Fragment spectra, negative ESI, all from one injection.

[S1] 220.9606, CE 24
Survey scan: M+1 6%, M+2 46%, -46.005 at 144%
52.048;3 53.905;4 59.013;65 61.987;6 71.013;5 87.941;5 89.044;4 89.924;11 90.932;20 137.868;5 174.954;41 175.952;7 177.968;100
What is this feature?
Likely inorganic or metal-containing ion. RT = 223 s

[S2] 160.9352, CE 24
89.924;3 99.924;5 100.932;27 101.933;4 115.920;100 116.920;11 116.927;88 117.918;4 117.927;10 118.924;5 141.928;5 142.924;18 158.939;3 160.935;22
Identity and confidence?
Likely inorganic or metal-containing ion. RT = 226 s

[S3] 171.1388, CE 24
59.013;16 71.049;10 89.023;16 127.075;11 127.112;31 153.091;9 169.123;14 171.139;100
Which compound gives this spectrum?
The ion is C10H19O2-. This scan alone may not settle the call. The spectrum may be mixed. RT = 227 s.
Ranked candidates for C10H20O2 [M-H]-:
- Capric acid, CCCCCCCCCC(=O)O, p=0.16
- 4-methylnon-1-ene-2,3-diol, C=C(O)C(O)C(C)CCCCC, p=0.03
- something else, p=0.81

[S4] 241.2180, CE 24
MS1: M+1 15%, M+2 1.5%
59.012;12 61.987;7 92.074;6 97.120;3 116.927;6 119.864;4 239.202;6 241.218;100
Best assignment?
Tentative composition C15H29O2-. This scan alone may not settle the call. RT = 222 s

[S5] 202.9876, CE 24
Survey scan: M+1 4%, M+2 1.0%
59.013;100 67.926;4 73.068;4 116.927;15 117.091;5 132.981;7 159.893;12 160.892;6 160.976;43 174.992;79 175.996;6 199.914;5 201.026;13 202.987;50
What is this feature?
Neutral losses: CO to 174.992, C2H2O to 160.976. RT = 225 s

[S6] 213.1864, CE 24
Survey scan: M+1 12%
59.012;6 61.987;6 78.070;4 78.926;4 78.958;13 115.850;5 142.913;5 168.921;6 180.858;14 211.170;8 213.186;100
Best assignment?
The ion is C13H25O2-. This scan alone may not settle the call. RT = 224 s

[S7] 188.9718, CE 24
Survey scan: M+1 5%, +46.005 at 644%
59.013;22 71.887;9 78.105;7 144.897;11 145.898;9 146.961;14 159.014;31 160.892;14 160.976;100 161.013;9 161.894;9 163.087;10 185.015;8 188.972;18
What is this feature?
Neutral losses: CO to 160.976, C2H2O to 146.961. RT = 229 s

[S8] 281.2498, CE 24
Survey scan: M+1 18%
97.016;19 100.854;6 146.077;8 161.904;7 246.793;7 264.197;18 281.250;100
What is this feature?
The ion is C18H33O2-. This scan alone may not settle the call. RT = 231 s

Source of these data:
Sample origin: Homo sapiens
Mass spectrometer: Thermo Q Exactive Orbitrap
Genotype: IFITM3 overexpression
Material: cultured cells
Strain: K562
Sample metadata: group: K562 Oe-IFITM3; chromatography: Reversed phase; ACQUITY UPLC HSS T3 (150 x 2.1mm,1.8um)
Project: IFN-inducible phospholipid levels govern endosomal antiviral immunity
